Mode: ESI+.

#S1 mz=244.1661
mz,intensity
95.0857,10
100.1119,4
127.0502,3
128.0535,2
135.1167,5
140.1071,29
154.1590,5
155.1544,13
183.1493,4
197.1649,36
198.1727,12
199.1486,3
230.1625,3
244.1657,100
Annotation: Fragments with one fitting formula: 155.1544 C9H19N2+, 154.1590 C10H20N+, 135.1167 C10H15+, 127.0502 C5H7N2O2+, 100.1119 C6H14N+, 95.0857 C7H11+. Formula candidates: C11H22N3O3+ (87% of fragment height). Retention 0.6 min.

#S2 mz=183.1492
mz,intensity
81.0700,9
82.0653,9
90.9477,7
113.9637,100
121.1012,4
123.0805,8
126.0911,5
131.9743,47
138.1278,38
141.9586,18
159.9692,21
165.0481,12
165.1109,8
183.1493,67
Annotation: Ion formula C10H19N2O+; adduct and structure open. This ion alone may not settle the call. Some main peaks are unassigned, so the spectrum may be mixed. Retention 0.6 min.

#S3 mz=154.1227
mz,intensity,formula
79.0543,10,C6H7+ loss of C3H9NO
81.0701,8,C6H9+ loss of C3H7NO
83.0493,73,C5H7O+ loss of C4H9N
84.0812,7,C5H10N+ loss of C4H6O
95.0495,6,C6H7O+ loss of C3H9N
95.0855,6,C7H11+ loss of C2H5NO
96.0808,12,C6H10N+ loss of C3H6O
98.0603,6,C5H8NO+ loss of C4H8
109.0283,18,
112.0757,10,C6H10NO+ loss of C3H6
122.0965,26,C8H12N+ loss of CH4O
126.0912,19,C7H12NO+ loss of C2H4
136.0757,47,
154.1226,100,C9H16NO+ (precursor)
Annotation: C9H16NO+; most likely C9H15NO as [M+H]+. No structure assigned. Estimated probability 0.75. Retention 0.8 min.

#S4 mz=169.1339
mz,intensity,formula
79.0545,4,C6H7+ loss of C3H10N2O
81.0702,13,C6H9+ loss of C3H8N2O
95.0491,3,C6H7O+ loss of C3H10N2
95.0857,4,C7H11+ loss of C2H6N2O
105.0700,7,C8H9+ loss of CH8N2O
109.0650,27,C7H9O+ loss of C2H8N2
111.0442,6,
123.0806,15,
127.0753,4,
133.0649,4,
137.1076,6,C8H13N2+ loss of CH4O
151.0757,8,
152.1311,18,
169.1337,100,C9H17N2O+ (precursor)
Annotation: C9H17N2O+; most likely C9H16N2O as [M+H]+. No structure assigned. Estimated probability 0.86. Retention 0.9 min.

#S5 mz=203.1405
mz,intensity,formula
79.0544,4,C6H7+
81.0701,8,C6H9+
83.0494,4,C5H7O+
85.0287,5,C4H5O2+
97.0651,3,C6H9O+
107.0857,3,C8H11+ loss of CH8N2O3
109.0651,5,C7H9O+ loss of C2H10N2O2
112.0758,3,C6H10NO+ loss of C3H9NO2
113.0836,3,
123.1171,5,
127.0755,42,C7H11O2+ loss of C2H8N2O
140.1071,10,C8H14NO+ loss of CH5NO2
155.1308,4,
203.1394,100,C9H19N2O3+ (precursor)
Annotation: Best ion formula, uncertain: C9H19N2O3+. Estimated probability 0.84. Retention 1.1 min.

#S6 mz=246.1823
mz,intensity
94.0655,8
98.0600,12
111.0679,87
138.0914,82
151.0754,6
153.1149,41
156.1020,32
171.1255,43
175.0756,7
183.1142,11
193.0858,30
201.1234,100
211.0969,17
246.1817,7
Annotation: Fragments with one fitting formula: 156.1020 C8H14NO2+, 94.0655 C6H8N+. Retention 1.3 min.

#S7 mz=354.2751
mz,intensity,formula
98.0965,23,C6H12N+
109.1012,3,C8H13+
139.1353,2,
152.1432,7,C10H18N+
168.1386,3,C10H18NO+
196.1328,2,
208.1695,2,
232.2062,35,C16H26N+
250.2168,39,C16H28NO+
252.1959,3,C15H26NO2+
289.2640,65,
297.2177,9,C16H29N2O3+ loss of C3H7N
307.2746,45,
354.2753,100,C19H36N3O3+ (precursor)
Annotation: C19H36N3O3+; most likely C19H35N3O3 as [M+H]+. No structure assigned. Estimated probability 0.80. Retention 1.4 min.

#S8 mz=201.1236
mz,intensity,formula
81.0701,3,
94.0652,15,C6H8N+
96.0808,4,
98.0601,16,C5H8NO+
111.0679,82,
120.0810,3,
125.0837,2,
136.1120,5,
138.0914,100,C8H12NO+ loss of CH5NO2
153.1149,13,
156.1020,11,C8H14NO2+ loss of CH3NO
171.1254,5,
Annotation: Best ion formula, uncertain: C9H17N2O3+. Estimated probability 0.84. Retention 1.4 min.

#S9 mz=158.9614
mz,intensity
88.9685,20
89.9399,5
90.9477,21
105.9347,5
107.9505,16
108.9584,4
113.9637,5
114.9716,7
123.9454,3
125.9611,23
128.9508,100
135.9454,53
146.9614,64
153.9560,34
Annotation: Reads as inorganic or metal-containing ion. Estimated probability 0.80. Retention 1.4 min.

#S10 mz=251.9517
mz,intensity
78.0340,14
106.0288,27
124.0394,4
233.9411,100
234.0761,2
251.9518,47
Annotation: Losses from the precursor: H2O to 233.9411. Retention 1.4 min.

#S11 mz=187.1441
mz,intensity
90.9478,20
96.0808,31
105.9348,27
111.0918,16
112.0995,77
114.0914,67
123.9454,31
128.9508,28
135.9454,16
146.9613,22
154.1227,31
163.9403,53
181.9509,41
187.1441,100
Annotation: C9H19N2O2+; most likely C9H18N2O2 as [M+H]+. No structure assigned. Retention 1.5 min.

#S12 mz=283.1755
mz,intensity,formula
89.0598,100,C4H9O2+ (piece *CCOCCO)
97.0651,6,C6H9O+
133.0863,49,C6H13O3+ (piece *CCOCCOCCO)
177.1117,8,C8H17O4+ (piece *CCOCCOCCOCCO)
219.9388,6,
239.1519,7,
241.8572,7,
277.1493,6,
283.1739,20,C12H27O7+ (precursor)
Annotation: Likely Hexaethylene glycol, OCCOCCOCCOCCOCCOCCO (C12H26O7, [M+H]+). Class: Organooxygen compounds. Estimated probability 0.82. Retention 1.6 min.
Ranked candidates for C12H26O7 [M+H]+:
Hexaethylene glycol, OCCOCCOCCOCCOCCOCCO (82%)
none of these (18%)

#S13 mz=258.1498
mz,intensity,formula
107.0492,100,C7H7O+
152.1071,33,C9H14NO+
223.0971,2,
258.1494,11,C16H20NO2+ (precursor)
Annotation: C16H20NO2+; most likely C16H19NO2 as [M+H]+. No structure assigned. Estimated probability 0.72. Retention 1.6 min.

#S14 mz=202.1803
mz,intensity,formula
85.0648,2,C5H9O+
88.9685,1,
90.0915,1,
102.0914,33,C5H12NO+
107.0859,1,
123.1170,2,C9H15+ loss of C2H9NO2
128.9508,3,
146.9613,2,
149.0962,1,
157.0973,31,
166.0939,1,
167.1065,2,
185.1178,1,
202.1802,100,C11H24NO2+ (precursor)
Annotation: C11H24NO2+; most likely C11H23NO2 as [M+H]+. No structure assigned. Estimated probability 0.79. Retention 1.6 min.
Ranked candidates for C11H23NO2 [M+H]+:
4-Hydroxy-1-(2-hydroxyethyl)-2,2,6,6-tetramethylpiperidine, CC1(C)CC(O)CC(C)(C)N1CCO (37%)
none of these (63%)

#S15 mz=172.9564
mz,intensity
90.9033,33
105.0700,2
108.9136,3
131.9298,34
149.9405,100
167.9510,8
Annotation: Reads as inorganic or metal-containing ion. Estimated probability 0.80. Retention 1.7 min.

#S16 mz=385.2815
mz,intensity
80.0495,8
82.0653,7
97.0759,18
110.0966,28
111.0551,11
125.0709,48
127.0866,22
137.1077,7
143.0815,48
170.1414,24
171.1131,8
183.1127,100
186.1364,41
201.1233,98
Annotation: Fragments with one fitting formula: 143.0815 C6H11N2O2+, 137.1077 C8H13N2+, 111.0551 C5H7N2O+, 110.0966 C7H12N+, 97.0759 C5H9N2+, 82.0653 C5H8N+, 80.0495 C5H6N+. Formula candidates: C19H37N4O4+ (95% of fragment height). Retention 1.8 min.

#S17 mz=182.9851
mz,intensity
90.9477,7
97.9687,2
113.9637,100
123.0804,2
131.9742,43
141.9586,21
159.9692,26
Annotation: Reads as inorganic or metal-containing ion. Estimated probability 0.80. Retention 1.8 min.

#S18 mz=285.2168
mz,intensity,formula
100.0756,2,C5H10NO+
113.0596,2,C6H9O2+
123.1166,3,C9H15+
128.1074,2,C7H14NO+
130.0863,14,C6H12NO2+
138.1278,15,C9H16N+
156.1019,4,C8H14NO2+
156.1384,5,C9H18NO+
168.0650,2,
169.0686,1,
196.1328,2,C11H18NO2+ loss of C4H11NO
243.8518,4,
261.8185,2,
285.2173,100,C15H29N2O3+ (precursor)
Annotation: C15H29N2O3+; most likely C15H28N2O3 as [M+H]+. No structure assigned. Estimated probability 0.85. Retention 1.8 min.

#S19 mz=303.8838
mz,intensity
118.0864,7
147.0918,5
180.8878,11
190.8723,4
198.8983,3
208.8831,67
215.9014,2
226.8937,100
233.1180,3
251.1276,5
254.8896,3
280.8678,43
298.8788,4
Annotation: Reads as inorganic or metal-containing ion. Estimated probability 0.80. Retention 1.8 min.

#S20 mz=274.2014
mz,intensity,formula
85.0284,2,C4H5O2+
88.0759,11,C4H10NO+
107.0491,2,C7H7O+
116.0707,23,C5H10NO2+
132.1020,16,C6H14NO2+
160.0965,2,C7H14NO3+
167.9937,5,
206.8878,2,
211.0754,8,
221.1178,3,
229.0870,2,
239.1276,2,
256.1913,4,C14H26NO3+ loss of H2O
274.2014,100,C14H28NO4+ (precursor)
Annotation: Best ion formula, uncertain: C14H28NO4+. Estimated probability 0.88. Retention 1.8 min.

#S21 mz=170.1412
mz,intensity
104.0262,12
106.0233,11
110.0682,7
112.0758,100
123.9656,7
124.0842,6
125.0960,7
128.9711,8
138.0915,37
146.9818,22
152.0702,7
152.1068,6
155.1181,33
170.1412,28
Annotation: Fragments with one fitting formula: 155.1181 C8H15N2O+. Retention 1.8 min.

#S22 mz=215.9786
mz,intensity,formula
92.0496,5,C6H6N+
106.0287,5,C6H4NO+
107.0491,5,
124.0219,5,C6H6NS+ loss of CO3S
133.9268,11,
134.0060,11,C7H4NS+ loss of H2O3S
151.9375,28,
152.0166,15,C7H6NOS+ loss of O2S
153.9781,6,C6H4NS2+ loss of CH2O3
169.9729,19,C6H4NOS2+ loss of CH2O2
181.0856,8,
198.0917,5,
199.0966,4,
215.9785,100,C7H6NO3S2+ (precursor)
Annotation: Ion formula C7H6NO3S2+; adduct and structure open. Estimated probability 1.00. Retention 1.8 min.

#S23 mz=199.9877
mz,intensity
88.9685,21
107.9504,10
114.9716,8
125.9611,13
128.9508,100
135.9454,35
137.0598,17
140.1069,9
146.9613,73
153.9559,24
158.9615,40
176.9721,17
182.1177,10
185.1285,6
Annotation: Reads as inorganic or metal-containing ion. Estimated probability 0.80. Retention 1.8 min.

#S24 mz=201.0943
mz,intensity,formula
81.0702,13,C6H9+
87.0265,27,C4H7S+
93.0700,20,C7H9+
107.0855,16,C8H11+ loss of C2H6O2S
113.9635,14,
125.0419,24,C7H9S+ loss of C3H8O2
128.9503,15,
129.9517,16,
131.9744,22,
141.0737,17,C8H13S+ loss of C2H4O2
146.9615,16,
159.0833,14,C8H15OS+ loss of C2H2O
184.1331,16,
201.0941,100,C10H17O2S+ (precursor)
Annotation: Best ion formula, uncertain: C10H17O2S+. Estimated probability 0.57. Retention 1.9 min.

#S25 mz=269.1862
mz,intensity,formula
81.0700,2,C6H9+
107.0489,1,
114.0545,2,C5H8NO2+
123.0800,1,
123.1168,45,C9H15+
138.1277,14,C9H16N+
145.1009,1,
151.0754,2,
156.1390,1,
178.0563,1,
180.1020,44,C10H14NO2+ loss of C4H11NO
236.1643,4,
269.1861,100,C14H25N2O3+ (precursor)
Annotation: Ion formula C14H25N2O3+; adduct and structure open. This scan alone may not settle the call. Estimated probability 0.95. Retention 2.0 min.

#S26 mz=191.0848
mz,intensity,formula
90.9033,12,
102.0373,15,C4H8NS+ loss of C3H7NO2
103.0212,54,C4H7OS+ loss of C3H8N2O
105.9631,11,
114.0379,15,C5H8NS+ loss of C2H7NO2
114.0551,100,C5H8NO2+ loss of C2H7NS
120.0477,53,C4H10NOS+ loss of C3H5NO
131.9296,19,
132.0480,14,C5H10NOS+ loss of C2H5NO
149.0744,49,C5H13N2OS+ loss of C2H2O
149.9407,64,
167.9505,11,
174.0578,11,C7H12NO2S+ loss of NH3
191.0842,70,C7H15N2O2S+ (precursor)
Annotation: C7H15N2O2S+; most likely C7H14N2O2S as [M+H]+. No structure assigned. Class: Carboxylic acids and derivatives. Estimated probability 0.87. Retention 2.0 min.
Ranked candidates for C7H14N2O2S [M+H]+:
S-[2-(3-aminopropanoylamino)ethyl] ethanethioate, CC(=O)SCCNC(=O)CCN (38%)
CC(=O)NCCC(=O)SCCN (in silico) (4%)
none of these (58%)

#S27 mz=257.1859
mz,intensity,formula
93.0697,3,C7H9+
95.0856,17,C7H11+
107.0856,7,C8H11+
135.1169,36,C10H15+
153.1275,10,C10H17O+
154.1590,17,C10H20N+
175.0579,2,
210.1854,74,
215.9791,2,
221.9893,2,
257.1861,100,C13H25N2O3+ (precursor)
Annotation: Best ion formula, uncertain: C13H25N2O3+. Estimated probability 0.77. Retention 2.0 min.

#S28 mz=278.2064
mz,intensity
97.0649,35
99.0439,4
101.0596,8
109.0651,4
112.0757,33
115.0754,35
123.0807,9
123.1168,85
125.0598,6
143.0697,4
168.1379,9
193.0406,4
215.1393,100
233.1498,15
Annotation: Losses from the precursor: C2H7N to 233.1498. Formula candidates: C12H28N3O4+ (94% of fragment height). Retention 2.0 min.

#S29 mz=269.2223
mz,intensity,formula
100.0757,1,C5H10NO+
114.0914,10,C6H12NO+
123.1168,4,C9H15+
138.1278,14,C9H16N+
140.1070,6,C8H14NO+
156.1385,5,C9H18NO+
180.1020,2,
180.1380,2,C11H18NO+ loss of C4H11NO
236.2002,1,
269.2224,100,C15H29N2O2+ (precursor)
Annotation: Best ion formula, uncertain: C15H29N2O2+. Estimated probability 0.80. Retention 2.0 min.
Ranked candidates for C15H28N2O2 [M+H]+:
1-(1-hydroxy-2,2,6,6-tetramethylpiperidin-4-yl)azepan-2-one, CC1(C)CC(N2CCCCCC2=O)CC(C)(C)N1O (36%)
CC1CCCC(=O)N1C1CC(C)(C)N(O)C(C)(C)C1 (9%)
none of these (55%)

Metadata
Source: Marinobacter
MS platform: Q Exactive
Preparation in this study: C18 reversed-phase UHPLC on a Thermo Q Exactive, positive polarity data-dependent MS/MS.
Treatment: iron 3 mM
Project: Bacterial inhibitory zone exp 20190118
